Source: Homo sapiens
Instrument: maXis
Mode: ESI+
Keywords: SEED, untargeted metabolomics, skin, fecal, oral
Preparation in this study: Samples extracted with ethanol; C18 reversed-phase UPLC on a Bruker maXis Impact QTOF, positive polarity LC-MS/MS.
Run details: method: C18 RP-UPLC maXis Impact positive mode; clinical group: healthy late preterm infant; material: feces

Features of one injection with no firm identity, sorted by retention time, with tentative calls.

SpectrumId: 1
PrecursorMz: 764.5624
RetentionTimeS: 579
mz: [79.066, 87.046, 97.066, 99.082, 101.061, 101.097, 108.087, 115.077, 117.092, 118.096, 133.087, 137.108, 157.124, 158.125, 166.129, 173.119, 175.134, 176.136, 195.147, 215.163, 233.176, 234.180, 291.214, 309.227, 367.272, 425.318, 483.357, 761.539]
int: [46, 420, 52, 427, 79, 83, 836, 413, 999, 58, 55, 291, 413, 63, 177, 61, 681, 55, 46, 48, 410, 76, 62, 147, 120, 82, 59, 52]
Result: Tentative composition C44H79NO7P+. A better scan would help confirm this.
Assigned peaks: 87.046: C4H7O2+ | 97.066: C6H9O+ | 99.082: C6H11O+ | 101.061: C5H9O2+ | 101.097: C6H13O+ | 115.077: C6H11O2+ | 117.092: C6H13O2+ | 157.124: C9H17O2+ | 173.119: C9H17O3+ | 175.134: C9H19O3+ | 215.163: C12H23O3+ | 233.176: C12H25O4+ | 291.214: C22H27+ | 425.318: C25H46O3P+

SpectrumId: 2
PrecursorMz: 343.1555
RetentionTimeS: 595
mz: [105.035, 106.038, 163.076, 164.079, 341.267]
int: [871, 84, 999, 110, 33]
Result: Tentatively Di(propylene glycol) dibenzoate, CC(COCC(C)OC(=O)c1ccccc1)OC(=O)c1ccccc1 (C20H22O5, [M+H]+). Likely class: Benzene and substituted derivatives.
Chance of each structure for C20H22O5 [M+H]+: Di(propylene glycol) dibenzoate, CC(COCC(C)OC(=O)c1ccccc1)OC(=O)c1ccccc1, p=0.61 | 2-(2-benzoyloxypropoxy)propyl benzoate, CC(COC(=O)c1ccccc1)OCC(C)OC(=O)c1ccccc1, p=0.11 | 3-(3-benzoyloxypropoxy)propyl benzoate, O=C(OCCCOCCCOC(=O)c1ccccc1)c1ccccc1, p=0.10 | 2-(1-benzoyloxypropan-2-yloxy)propyl benzoate, CC(COC(=O)c1ccccc1)OC(C)COC(=O)c1ccccc1, p=0.09 | none of these, p=0.09
Assigned peaks: 105.035: C7H5O+ | 163.076: C10H11O2+ (C10H12O3 lost)

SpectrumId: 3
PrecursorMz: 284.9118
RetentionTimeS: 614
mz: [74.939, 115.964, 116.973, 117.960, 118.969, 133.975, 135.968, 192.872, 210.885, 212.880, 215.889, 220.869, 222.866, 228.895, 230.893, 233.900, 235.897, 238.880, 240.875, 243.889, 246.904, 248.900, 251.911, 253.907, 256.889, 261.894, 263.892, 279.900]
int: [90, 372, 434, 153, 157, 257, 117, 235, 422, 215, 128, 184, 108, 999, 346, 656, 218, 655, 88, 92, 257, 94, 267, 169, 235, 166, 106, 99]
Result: Reads as inorganic or metal-containing ion.

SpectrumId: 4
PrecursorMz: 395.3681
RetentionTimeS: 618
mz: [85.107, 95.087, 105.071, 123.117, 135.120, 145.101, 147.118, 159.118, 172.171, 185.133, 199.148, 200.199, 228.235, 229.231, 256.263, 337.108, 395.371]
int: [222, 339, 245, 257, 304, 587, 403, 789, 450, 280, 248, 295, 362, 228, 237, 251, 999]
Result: Tentative composition C29H47+. A better scan would help confirm this.
Assigned peaks: 95.087: C7H11+ | 105.071: C8H9+ | 123.117: C9H15+ | 145.101: C11H13+ | 147.118: C11H15+ | 159.118: C12H15+ | 185.133: C14H17+ | 199.148: C15H19+ (C14H28 lost) | 395.371: C29H47+ (precursor)

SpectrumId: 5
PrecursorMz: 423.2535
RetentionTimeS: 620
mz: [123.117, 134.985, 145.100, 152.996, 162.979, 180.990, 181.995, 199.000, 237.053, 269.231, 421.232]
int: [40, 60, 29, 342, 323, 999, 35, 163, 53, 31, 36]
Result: Ion C20H40O7P+, likely [M+H]+ of C20H39O7P; structure open. A better scan would help confirm this.
Chance of each structure for C20H39O7P [M+H]+: dibutyl 2-dibutoxyphosphorylbutanedioate, CCCCOC(=O)CC(C(=O)OCCCC)P(=O)(OCCCC)OCCCC, p=0.26 | (1,4-dioctoxy-1,4-dioxobutan-2-yl)phosphonic acid, CCCCCCCCOC(=O)CC(C(=O)OCCCCCCCC)P(=O)(O)O, p=0.10 | none of these, p=0.64
Assigned peaks: 123.117: C9H15+ | 134.985: C3H4O4P+ | 152.996: C3H6O5P+ | 162.979: C4H4O5P+ | 180.990: C4H6O6P+ | 199.000: C4H8O7P+ | 237.053: C8H14O6P+ (C12H26O lost)

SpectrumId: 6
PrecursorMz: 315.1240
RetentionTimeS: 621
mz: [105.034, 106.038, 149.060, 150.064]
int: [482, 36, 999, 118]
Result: Likely Diethylene glycol dibenzoate, O=C(OCCOCCOC(=O)c1ccccc1)c1ccccc1 or a close isomer (C18H18O5, [M+H]+).
Chance of each structure for C18H18O5 [M+H]+: Diethylene glycol dibenzoate, O=C(OCCOCCOC(=O)c1ccccc1)c1ccccc1, p=0.45 | none of these, p=0.55
Assigned peaks: 105.034: C7H5O+ | 149.060: C9H9O2+ (C9H10O3 lost)

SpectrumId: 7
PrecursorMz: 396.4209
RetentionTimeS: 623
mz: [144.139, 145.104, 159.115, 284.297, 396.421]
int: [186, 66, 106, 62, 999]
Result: Ion C26H54NO+, likely [M+H]+ of C26H53NO; structure open. A better scan would help confirm this.
Chance of each structure for C26H53NO [M+H]+: N-octyloctadecanamide, CCCCCCCCCCCCCCCCCC(=O)NCCCCCCCC, p=0.23 | N-hexadecyldecanamide, CCCCCCCCCCCCCCCCNC(=O)CCCCCCCCC, p=0.12 | 16-methyl-N-octylheptadecanamide, CCCCCCCCNC(=O)CCCCCCCCCCCCCCC(C)C, p=0.08 | N,N-dimethyltetracosanamide, CCCCCCCCCCCCCCCCCCCCCCCC(=O)N(C)C, p=0.04 | none of these, p=0.53
Assigned peaks: 144.139: C8H18NO+ | 284.297: C18H38NO+ (C8H16 lost) | 396.421: C26H54NO+ (precursor)

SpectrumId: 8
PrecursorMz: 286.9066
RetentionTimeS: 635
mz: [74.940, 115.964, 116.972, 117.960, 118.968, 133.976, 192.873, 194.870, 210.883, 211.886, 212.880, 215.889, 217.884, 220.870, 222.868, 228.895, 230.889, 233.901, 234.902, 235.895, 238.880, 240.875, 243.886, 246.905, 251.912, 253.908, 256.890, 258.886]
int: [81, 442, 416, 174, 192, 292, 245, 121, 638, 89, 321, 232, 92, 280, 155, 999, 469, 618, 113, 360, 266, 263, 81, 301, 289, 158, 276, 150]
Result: Reads as inorganic or metal-containing ion.

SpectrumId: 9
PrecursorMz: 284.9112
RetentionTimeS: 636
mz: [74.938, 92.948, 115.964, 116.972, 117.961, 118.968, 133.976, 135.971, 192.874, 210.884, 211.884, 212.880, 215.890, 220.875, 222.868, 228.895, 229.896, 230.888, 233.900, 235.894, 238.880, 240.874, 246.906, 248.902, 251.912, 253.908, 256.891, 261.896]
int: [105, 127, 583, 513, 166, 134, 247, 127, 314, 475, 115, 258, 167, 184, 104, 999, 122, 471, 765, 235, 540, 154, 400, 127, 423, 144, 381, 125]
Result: Reads as inorganic or metal-containing ion.

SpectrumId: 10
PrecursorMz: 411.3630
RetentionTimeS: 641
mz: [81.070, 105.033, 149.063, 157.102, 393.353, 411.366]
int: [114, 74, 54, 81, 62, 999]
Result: Tentative composition C29H47O+.
Chance of each structure for C29H46O [M+H]+: 4,4-Dimethylcholesta-8,14,24-trienol, CC(C)=CCCC(C)C1CC=C2C3=C(CCC21C)C1(C)CCC(O)C(C)(C)C1CC3, p=0.30 | none of these, p=0.70
Assigned peaks: 81.070: C6H9+ | 105.033: C7H5O+ | 157.102: C12H13+ | 393.353: C29H45+ (H2O lost) | 411.366: C29H47O+ (precursor)

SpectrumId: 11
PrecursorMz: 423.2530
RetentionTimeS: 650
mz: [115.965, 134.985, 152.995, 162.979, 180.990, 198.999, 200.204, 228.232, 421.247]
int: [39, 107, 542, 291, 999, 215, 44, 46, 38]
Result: Tentatively dibutyl 2-dibutoxyphosphorylbutanedioate, CCCCOC(=O)CC(C(=O)OCCCC)P(=O)(OCCCC)OCCCC (C20H39O7P, [M+H]+). A better scan would help confirm this.
Chance of each structure for C20H39O7P [M+H]+: dibutyl 2-dibutoxyphosphorylbutanedioate, CCCCOC(=O)CC(C(=O)OCCCC)P(=O)(OCCCC)OCCCC, p=0.55 | none of these, p=0.45
Assigned peaks: 134.985: C3H4O4P+ | 152.995: C3H6O5P+ | 162.979: C4H4O5P+ | 180.990: C4H6O6P+ | 198.999: C4H8O7P+

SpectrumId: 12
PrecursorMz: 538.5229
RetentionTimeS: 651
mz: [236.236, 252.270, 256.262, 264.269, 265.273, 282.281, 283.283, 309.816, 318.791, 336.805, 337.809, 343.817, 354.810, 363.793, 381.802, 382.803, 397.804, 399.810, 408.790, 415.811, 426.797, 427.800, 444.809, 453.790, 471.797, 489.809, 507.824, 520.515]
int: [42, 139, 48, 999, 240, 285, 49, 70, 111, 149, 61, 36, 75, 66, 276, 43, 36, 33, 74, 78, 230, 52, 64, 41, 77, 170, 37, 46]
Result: A weak lead: Cer 34:1;O2, C34H67NO3, [M+H]+.
Assigned peaks: 236.236: C16H30N+ | 252.270: C17H34N+ | 256.262: C16H34NO+ | 264.269: C18H34N+ | 282.281: C18H36NO+ | 520.515: C34H66NO2+ (H2O lost)

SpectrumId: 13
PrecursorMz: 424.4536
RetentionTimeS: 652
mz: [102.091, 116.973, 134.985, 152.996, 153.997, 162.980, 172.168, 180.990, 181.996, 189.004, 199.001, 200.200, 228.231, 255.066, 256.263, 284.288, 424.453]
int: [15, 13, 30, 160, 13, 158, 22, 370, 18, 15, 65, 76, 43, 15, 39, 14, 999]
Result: Composition C28H58NO+; not identified further. A better scan would help confirm this.

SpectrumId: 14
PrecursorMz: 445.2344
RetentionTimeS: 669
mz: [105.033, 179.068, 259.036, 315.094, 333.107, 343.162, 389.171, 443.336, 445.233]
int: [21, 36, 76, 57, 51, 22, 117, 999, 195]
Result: Tentative composition C20H39NaO7P+. Much of the strong signal is not assigned to this ion.

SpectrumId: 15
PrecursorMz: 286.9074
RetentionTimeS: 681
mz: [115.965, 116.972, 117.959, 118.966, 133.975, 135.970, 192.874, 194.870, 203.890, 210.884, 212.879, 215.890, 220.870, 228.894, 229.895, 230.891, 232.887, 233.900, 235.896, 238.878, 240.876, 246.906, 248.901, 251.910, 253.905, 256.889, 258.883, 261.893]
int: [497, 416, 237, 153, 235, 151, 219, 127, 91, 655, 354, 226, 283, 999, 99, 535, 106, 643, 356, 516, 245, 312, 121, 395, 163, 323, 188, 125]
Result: Reads as inorganic or metal-containing ion.

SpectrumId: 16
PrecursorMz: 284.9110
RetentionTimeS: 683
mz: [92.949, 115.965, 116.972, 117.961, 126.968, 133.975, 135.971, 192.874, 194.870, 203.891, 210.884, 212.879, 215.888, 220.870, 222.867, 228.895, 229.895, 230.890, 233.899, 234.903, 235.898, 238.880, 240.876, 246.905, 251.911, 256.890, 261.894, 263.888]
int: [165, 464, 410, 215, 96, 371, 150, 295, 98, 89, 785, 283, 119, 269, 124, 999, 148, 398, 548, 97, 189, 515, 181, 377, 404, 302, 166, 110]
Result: Reads as inorganic or metal-containing ion.

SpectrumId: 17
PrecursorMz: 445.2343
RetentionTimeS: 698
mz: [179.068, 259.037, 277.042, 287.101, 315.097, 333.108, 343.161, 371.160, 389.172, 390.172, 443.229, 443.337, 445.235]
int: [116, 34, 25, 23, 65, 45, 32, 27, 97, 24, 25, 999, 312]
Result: Tentative composition C20H39NaO7P+. Much of the strong signal is not assigned to this ion.

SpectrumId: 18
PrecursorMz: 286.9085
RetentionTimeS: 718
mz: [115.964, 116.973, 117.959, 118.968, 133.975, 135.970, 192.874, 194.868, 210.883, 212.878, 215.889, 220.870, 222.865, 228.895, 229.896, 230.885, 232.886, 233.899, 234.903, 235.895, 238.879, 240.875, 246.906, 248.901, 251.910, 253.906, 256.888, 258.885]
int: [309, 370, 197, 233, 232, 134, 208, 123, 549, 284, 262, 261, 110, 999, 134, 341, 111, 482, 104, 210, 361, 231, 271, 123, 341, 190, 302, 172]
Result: Reads as inorganic or metal-containing ion.

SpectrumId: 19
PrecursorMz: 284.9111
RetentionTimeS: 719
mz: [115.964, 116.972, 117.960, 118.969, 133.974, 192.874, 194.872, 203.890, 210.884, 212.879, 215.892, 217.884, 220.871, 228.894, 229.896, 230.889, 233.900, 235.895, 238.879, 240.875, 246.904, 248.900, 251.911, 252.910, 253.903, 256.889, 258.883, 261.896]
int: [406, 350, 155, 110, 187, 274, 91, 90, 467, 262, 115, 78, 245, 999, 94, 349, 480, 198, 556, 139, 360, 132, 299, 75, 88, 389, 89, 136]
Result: Reads as inorganic or metal-containing ion.
